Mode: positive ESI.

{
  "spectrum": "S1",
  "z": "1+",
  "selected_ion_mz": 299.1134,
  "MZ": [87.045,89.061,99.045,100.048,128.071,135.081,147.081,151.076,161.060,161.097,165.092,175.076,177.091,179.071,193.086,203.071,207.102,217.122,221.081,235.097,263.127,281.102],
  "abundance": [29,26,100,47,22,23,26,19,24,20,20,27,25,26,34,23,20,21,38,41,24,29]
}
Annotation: Fragments with one fitting formula: 89.061 C4H9O2+, 87.045 C4H7O2+. Commonly read as 89.061 (polyethylene glycol unit), though other structures fit. RT 183 s.

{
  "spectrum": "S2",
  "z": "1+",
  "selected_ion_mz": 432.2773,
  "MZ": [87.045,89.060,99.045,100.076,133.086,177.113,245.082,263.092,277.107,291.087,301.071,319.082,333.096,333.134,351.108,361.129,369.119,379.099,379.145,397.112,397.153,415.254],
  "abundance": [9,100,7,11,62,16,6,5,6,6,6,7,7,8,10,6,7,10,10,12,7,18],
  "ion": ["C4H7O2+","C4H9O2+","C5H7O2+","","C6H13O3+","C8H17O4+","","","","","","","","","","","","","","","","C18H39O10+"]
}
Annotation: [M+NH4]+ of C18H38O10; probably Nonaethylene glycol, OCCOCCOCCOCCOCCOCCOCCOCCOCCO or a near isomer. RT 184 s.
Structure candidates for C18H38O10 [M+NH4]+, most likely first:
  Nonaethylene glycol, OCCOCCOCCOCCOCCOCCOCCOCCOCCO 45%
  not listed 55%

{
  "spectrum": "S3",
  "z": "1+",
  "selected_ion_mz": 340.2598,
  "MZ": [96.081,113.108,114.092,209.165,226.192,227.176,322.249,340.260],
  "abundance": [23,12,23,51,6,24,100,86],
  "ion": ["C6H10N+","C6H13N2+","C6H12NO+","C12H21N2O+","C12H24N3O+","C12H23N2O2+","C18H32N3O2+","C18H34N3O3+ precursor"]
}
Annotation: Likely O=C1CCCCCNC(=O)CCCCCNC(=O)CCCCCN1 (C18H33N3O3, [M+H]+). Likely class: Lactams. RT 184 s.
Structure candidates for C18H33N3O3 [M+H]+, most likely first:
  O=C1CCCCCNC(=O)CCCCCNC(=O)CCCCCN1 75%
  not listed 25%

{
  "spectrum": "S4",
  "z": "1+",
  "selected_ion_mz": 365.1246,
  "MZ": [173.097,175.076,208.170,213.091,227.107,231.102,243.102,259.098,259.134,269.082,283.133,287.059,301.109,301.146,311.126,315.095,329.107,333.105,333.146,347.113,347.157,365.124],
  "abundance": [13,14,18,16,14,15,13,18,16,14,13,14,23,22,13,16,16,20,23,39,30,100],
  "ion": ["C12H13O+","C11H11O2+","","C14H13O2+","C15H15O2+","C14H15O3+","C15H15O3+","C15H15O4+","C16H19O3+","C16H13O4+","","","C17H17O5+","","","","","","","C18H19O7+","","C18H21O8+ precursor"]
}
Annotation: Best ion formula, uncertain: C18H21O8+. RT 185 s.

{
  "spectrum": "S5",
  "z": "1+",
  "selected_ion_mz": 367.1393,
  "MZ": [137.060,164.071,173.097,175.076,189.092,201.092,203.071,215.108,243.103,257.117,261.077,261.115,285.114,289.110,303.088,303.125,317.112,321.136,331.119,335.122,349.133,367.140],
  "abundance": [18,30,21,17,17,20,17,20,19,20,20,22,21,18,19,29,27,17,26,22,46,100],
  "ion": ["C8H9O2+","","C12H13O+","C11H11O2+","C12H13O2+","C13H13O2+","C12H11O3+","C14H15O2+","C15H15O3+","C16H17O3+","C14H13O5+","C15H17O4+","C17H17O4+","","C16H15O6+","C17H19O5+","","C17H21O6+","C18H19O6+","","","C18H23O8+ precursor"]
}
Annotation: Best ion formula, uncertain: C18H23O8+. RT 186 s.

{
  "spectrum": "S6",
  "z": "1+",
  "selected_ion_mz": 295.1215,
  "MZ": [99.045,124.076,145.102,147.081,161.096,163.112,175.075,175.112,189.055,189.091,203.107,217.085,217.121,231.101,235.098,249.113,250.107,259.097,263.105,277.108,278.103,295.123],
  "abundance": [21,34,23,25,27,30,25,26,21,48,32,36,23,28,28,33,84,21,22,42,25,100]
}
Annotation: Fragments with one fitting formula: 145.102 C11H13+. RT 188 s.

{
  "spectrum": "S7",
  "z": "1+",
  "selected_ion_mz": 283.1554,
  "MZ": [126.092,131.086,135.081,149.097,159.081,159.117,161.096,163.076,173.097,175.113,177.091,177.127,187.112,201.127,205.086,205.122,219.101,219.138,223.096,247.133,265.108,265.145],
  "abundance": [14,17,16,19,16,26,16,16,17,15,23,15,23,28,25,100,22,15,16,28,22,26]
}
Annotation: Reads as calcium adduct ion (CaC12H28O3Na+). RT 188 s.

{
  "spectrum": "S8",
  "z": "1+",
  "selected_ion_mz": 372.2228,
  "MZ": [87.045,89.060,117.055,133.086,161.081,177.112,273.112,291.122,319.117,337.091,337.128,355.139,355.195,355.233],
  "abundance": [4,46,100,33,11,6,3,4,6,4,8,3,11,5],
  "ion": ["C4H7O2+","C4H9O2+ from *CCOCCO","C5H9O3+","C6H13O3+ from *CCOCCOCCO","C7H13O4+","C8H17O4+ from *CCOCCOCCOCCO","","","","","","","",""]
}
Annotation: Likely COC(=O)COCCOCCOCCOCCOCCOCCO (C15H30O9, [M+NH4]+). RT 190 s.
Structure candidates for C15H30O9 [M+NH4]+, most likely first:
  COC(=O)COCCOCCOCCOCCOCCOCCO 71%
  O=C(O)CCOCCOCCOCCOCCOCCOCCO 5%
  not listed 24%

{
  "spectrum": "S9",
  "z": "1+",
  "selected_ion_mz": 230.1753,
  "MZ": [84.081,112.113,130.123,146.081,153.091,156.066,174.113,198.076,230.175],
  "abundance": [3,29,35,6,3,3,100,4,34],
  "ion": ["","C7H14N+","C7H16NO+ from *N1CCCCC1CCO","C6H12NO3+","","","C8H16NO3+ from *OC(=O)N1CCCCC1CCO","","C12H24NO3+ precursor"]
}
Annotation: Likely Icaridin, CCC(C)OC(=O)N1CCCCC1CCO (C12H23NO3, [M+H]+). RT 193 s.
Structure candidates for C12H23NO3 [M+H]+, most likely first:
  Icaridin, CCC(C)OC(=O)N1CCCCC1CCO 81%
  not listed 19%

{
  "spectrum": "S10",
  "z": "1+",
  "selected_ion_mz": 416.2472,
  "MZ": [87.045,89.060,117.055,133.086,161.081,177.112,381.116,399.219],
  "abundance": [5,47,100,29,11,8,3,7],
  "ion": ["C4H7O2+","C4H9O2+","C5H9O3+","C6H13O3+","C7H13O4+","C8H17O4+","",""]
}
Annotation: Tentatively COC(=O)COCCOCCOCCOCCOCCOCCOCCO or a related isomer (C17H34O10, [M+NH4]+). RT 195 s.
Structure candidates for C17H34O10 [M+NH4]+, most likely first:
  COC(=O)COCCOCCOCCOCCOCCOCCOCCO 38%
  not listed 62%

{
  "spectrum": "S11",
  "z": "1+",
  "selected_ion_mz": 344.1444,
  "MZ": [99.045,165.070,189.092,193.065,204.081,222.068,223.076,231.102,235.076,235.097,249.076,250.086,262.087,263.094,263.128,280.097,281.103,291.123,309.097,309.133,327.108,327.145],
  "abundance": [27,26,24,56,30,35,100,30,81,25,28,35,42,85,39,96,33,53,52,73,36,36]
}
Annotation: Reads as calcium adduct ion (CaC14H28N2O3S+). RT 196 s.

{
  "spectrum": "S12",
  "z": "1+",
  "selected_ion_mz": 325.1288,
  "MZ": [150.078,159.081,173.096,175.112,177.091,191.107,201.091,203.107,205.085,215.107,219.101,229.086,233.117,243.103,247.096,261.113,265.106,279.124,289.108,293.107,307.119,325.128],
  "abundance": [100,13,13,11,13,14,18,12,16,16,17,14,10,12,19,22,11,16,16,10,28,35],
  "ion": ["","C11H11O+","C12H13O+","C12H15O+","C11H13O2+","C12H15O2+","C13H13O2+","C13H15O2+","","C14H15O2+","C13H15O3+","C14H13O3+","C14H17O3+","C15H15O3+","C14H15O4+","C15H17O4+","","C15H19O5+","C16H17O5+","","C16H19O6+","C16H21O7+ precursor"]
}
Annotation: Ion C16H21O7+, likely [M+H]+ of C16H20O7; structure open. RT 197 s.

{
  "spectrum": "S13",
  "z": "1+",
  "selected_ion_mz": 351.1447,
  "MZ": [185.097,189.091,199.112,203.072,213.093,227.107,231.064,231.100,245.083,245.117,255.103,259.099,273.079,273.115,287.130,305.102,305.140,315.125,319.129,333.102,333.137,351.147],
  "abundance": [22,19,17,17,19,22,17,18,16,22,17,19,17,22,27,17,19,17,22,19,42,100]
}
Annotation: Reads as calcium adduct ion (CaC15H28O5Na+). RT 199 s.

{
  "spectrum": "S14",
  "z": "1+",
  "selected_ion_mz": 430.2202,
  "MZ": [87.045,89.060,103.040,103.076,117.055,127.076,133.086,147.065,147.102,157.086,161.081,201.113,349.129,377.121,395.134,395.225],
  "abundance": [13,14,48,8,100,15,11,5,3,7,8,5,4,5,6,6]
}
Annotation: Fragments with one fitting formula: 117.055 C5H9O3+, 103.040 C4H7O3+, 89.060 C4H9O2+, 87.045 C4H7O2+. RT 199 s.

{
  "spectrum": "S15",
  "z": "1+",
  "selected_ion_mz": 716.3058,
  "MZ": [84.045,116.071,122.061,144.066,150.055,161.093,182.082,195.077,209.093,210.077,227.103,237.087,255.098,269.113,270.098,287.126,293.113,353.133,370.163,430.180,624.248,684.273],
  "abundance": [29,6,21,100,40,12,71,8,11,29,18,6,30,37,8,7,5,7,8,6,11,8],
  "ion": ["C4H6NO+","C5H10NO2+","C7H8NO+","C6H10NO3+","C8H8NO2+","C6H13N2O3+","C9H12NO3+","C9H11N2O3+","C10H13N2O3+","C10H12NO4+","C10H15N2O4+","","C11H15N2O5+","C12H17N2O5+","C12H16NO6+","C12H19N2O6+","","","","C13H28N5O11+","C24H40N4O15+•","C29H42N5O14+"]
}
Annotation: Best ion formula, uncertain: C30H46N5O15+. RT 199 s.

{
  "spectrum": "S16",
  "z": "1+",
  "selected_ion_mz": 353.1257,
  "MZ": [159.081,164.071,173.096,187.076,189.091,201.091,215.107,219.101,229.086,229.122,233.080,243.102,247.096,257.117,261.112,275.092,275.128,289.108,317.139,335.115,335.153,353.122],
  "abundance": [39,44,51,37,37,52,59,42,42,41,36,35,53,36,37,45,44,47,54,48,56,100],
  "ion": ["C11H11O+","","C12H13O+","C12H11O2+","C12H13O2+","C13H13O2+","C14H15O2+","C13H15O3+","C14H13O3+","C15H17O2+","C13H13O4+","C15H15O3+","C14H15O4+","C16H17O3+","C15H17O4+","C15H15O5+","C16H19O4+","C16H17O5+","","C17H19O7+","","C17H21O8+ precursor"]
}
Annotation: Ion C17H21O8+, likely [M+H]+ of C17H20O8; structure open. RT 199 s.

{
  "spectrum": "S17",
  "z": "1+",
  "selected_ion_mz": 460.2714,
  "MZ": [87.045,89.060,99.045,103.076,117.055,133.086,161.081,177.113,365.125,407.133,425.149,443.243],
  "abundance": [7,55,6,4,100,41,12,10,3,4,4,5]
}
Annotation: Fragments with one fitting formula: 117.055 C5H9O3+, 89.060 C4H9O2+, 87.045 C4H7O2+. Commonly read as 89.060 (polyethylene glycol unit), though other structures fit. Candidate ion formulas, none certain: C26H38NO6+, score 0.37. RT 200 s.

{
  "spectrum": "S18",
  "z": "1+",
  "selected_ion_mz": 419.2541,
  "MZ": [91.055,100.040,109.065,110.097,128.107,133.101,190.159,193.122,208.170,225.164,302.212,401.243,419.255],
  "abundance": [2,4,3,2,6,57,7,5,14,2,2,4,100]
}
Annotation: Candidate ion formulas, none certain: C23H35N2O5+, score 0.59. The first would be C23H34N2O5 as [M+H]+. Under C23H35N2O5+: fragment formulas: 401.243 C23H33N2O4+, 208.170 C13H22NO+, 193.122 C12H17O2+, 190.159 C13H20N+, 133.101 C10H13+, 128.107 C7H14NO+, 109.065 C7H9O+, 100.040 C4H6NO2+, 91.055 C7H7+. RT 201 s.

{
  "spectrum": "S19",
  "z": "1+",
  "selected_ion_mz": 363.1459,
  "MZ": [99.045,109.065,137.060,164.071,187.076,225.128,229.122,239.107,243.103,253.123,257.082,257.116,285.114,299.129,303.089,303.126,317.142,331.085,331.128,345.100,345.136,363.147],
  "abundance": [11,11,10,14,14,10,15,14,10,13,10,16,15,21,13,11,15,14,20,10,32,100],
  "ion": ["C5H7O2+","C7H9O+","C8H9O2+","","C12H11O2+","C16H17O+","C15H17O2+","C16H15O2+","C15H15O3+","C17H17O2+","C15H13O4+","","C17H17O4+","C18H19O4+","C16H15O6+","","C18H21O5+","","","","C19H21O6+","C19H23O7+ precursor"]
}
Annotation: Ion C19H23O7+, likely [M+H]+ of C19H22O7; structure open. A better scan would help confirm this. RT 202 s.
Structure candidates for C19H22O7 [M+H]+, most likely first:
  Nagilactone C, CC(C)c1oc(=O)cc2c1C(O)C1OC(=O)C3(C)C(O)C4OC4C2(C)C13 18%
  CC(CO)C1OC(=O)C=C2C3(C)CC4OC4C4(C)C(=O)OC(C34)C3OC213 3%
  not listed 79%

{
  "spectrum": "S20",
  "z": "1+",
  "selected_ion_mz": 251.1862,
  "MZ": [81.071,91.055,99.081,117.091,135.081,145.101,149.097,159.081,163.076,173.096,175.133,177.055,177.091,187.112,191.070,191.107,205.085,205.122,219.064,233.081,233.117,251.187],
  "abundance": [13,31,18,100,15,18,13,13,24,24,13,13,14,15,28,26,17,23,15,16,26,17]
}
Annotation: Ion C12H27O5+, likely [M+H]+ of C12H26O5; structure open. Much of the strong signal is not assigned to this ion. RT 202 s.

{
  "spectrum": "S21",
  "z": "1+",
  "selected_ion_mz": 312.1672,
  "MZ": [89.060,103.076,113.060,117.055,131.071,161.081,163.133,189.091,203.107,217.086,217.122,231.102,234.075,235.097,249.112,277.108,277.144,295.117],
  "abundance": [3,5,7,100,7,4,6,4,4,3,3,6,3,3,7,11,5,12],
  "ion": ["","C5H11O2+","C6H9O2+","C5H9O3+","C6H11O3+","C7H13O4+","C8H19O3+","","","","","","","","","","",""]
}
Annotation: Ion C12H26NO8+, likely [M+NH4]+ of C12H22O8; structure open. RT 203 s.
Structure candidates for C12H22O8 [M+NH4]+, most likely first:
  COC(=O)COCCOCCOCCOCC(=O)OC 16%
  O=C(O)CCOCCOCCOCCOCCC(=O)O 6%
  not listed 78%

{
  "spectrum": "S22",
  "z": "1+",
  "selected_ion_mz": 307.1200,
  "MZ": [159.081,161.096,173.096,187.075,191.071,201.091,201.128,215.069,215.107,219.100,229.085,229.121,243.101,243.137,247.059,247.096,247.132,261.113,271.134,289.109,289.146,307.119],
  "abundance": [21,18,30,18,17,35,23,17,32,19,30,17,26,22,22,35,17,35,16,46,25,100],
  "ion": ["C11H11O+","C11H13O+","C12H13O+","","C11H11O3+","C13H13O2+","C14H17O+","","C14H15O2+","","","","","","","C14H15O4+","","C15H17O4+","","C16H17O5+","","C16H19O6+ precursor"]
}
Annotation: Best ion formula, uncertain: C16H19O6+. A better scan would help confirm this. RT 204 s.

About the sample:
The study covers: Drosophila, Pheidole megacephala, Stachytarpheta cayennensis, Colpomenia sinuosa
Acquired on: Q Exactive
Preparation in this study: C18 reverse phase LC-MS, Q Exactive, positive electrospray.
Sample metadata: extract: methanol (100%); method: C18 reverse phase, positive mode, Q Exactive; material: seawater dissolved organic matter; latitude and longitude as deposited: 21.63 N, 158.05 W
Dataset: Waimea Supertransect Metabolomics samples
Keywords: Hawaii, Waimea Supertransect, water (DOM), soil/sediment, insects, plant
